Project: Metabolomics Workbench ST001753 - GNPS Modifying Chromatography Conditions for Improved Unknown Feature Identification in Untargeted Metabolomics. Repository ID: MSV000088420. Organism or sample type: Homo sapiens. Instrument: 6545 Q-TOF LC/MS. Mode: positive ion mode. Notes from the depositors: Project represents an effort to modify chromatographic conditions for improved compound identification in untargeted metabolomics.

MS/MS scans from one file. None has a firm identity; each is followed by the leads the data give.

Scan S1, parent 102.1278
102.1273 (62, precursor), 74.0964 (66, C4H12N+ loss of C2H4), 73.9359 (14), 72.9374 (12), 72.0800 (2), 61.0388 (2), 58.0655 (100, C3H8N+ loss of C3H8), 57.9361 (13), 57.0701 (12, C4H9+ loss of C2H7N), 56.9347 (6), 46.0658 (46, C2H8N+ loss of C4H8), 46.0295 (28), 45.0338 (8), 44.0501 (9, C2H6N+ loss of C4H10), 41.0393 (5, C3H5+ loss of C3H11N)
Assignment: [M+H]+ of C6H15N, probably Triethylamine, CCN(CC)CC. Likely class: Organonitrogen compounds. (p = 0.79).
Candidates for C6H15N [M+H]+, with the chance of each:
  0.79 Triethylamine, CCN(CC)CC
  0.21 not listed

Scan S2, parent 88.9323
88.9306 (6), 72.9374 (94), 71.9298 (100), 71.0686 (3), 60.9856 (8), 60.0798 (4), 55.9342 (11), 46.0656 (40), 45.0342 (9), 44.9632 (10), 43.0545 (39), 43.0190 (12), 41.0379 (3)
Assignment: Reads as iron adduct ion (FeHO2+). (p = 0.97)

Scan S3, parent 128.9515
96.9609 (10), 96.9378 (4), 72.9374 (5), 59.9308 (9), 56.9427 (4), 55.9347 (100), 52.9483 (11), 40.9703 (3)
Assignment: Reads as inorganic or metal-containing ion. (p = 0.80)

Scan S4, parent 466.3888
450.3698 (17, C28H50O4+•), 449.3587 (29, C28H49O4+ loss of NH3), 431.3531 (68, C28H47O3+ loss of H2O + NH3), 414.3405 (10), 413.3387 (100, C28H45O2+ loss of 2 H2O + NH3), 403.3534 (17), 395.3293 (25, C28H43O+ loss of H9NO3), 389.3410 (10, C26H45O2+ loss of C2H7NO2), 345.2720 (12), 338.2021 (17), 307.2590 (14), 292.2375 (12, C19H32O2+•), 291.2293 (21, C19H31O2+), 279.2302 (23, C18H31O2+), 277.2129 (16), 265.2115 (14), 225.1630 (16, C17H21+), 221.2251 (24, C16H29+), 205.1603 (15), 203.1735 (24), 191.1391 (21), 181.1214 (15, C11H17O2+), 177.1619 (20), 153.1284 (22), 145.1004 (14, C11H13+), 137.1315 (27, C10H17+), 137.0974 (11), 133.1011 (13, C10H13+), 123.1166 (16, C9H15+), 121.0639 (14, C8H9O+), 95.0867 (13), 83.0853 (18, C6H11+), 81.0710 (18), 79.0529 (12), 71.0870 (27), 71.0474 (12)
Assignment: C28H52NO4+; most likely C28H48O4 as [M+NH4]+. No structure assigned. (p = 0.87)

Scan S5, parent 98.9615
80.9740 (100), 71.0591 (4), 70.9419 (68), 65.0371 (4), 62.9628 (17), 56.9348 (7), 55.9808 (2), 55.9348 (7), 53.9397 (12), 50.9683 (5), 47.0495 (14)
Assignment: Reads as inorganic or metal-containing ion. (p = 0.80)

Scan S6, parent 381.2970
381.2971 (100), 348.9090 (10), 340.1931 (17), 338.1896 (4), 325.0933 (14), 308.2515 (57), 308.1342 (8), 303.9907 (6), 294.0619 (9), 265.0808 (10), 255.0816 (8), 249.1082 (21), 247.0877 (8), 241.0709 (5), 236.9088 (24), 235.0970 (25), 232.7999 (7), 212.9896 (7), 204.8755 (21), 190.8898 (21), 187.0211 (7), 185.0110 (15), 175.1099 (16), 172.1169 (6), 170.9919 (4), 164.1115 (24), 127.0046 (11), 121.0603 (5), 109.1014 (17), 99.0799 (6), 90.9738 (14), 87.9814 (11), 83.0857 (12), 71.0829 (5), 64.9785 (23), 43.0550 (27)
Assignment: Small ions: 109.1014 C8H13+, 83.0857 C6H11+, 43.0550 C3H7+. Formula: undetermined. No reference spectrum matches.

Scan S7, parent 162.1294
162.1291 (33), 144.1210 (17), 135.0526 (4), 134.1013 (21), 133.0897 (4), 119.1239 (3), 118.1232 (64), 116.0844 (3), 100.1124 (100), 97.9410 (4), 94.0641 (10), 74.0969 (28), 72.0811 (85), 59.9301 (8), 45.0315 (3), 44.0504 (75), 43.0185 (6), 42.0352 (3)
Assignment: Small ions: 72.0811 C4H10N+. Formula: undetermined. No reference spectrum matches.

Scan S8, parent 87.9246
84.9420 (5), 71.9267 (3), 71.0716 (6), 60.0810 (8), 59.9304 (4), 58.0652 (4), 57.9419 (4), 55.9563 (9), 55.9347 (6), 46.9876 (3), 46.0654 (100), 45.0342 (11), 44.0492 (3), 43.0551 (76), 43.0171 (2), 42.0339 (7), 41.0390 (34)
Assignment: Formula: undetermined. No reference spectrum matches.
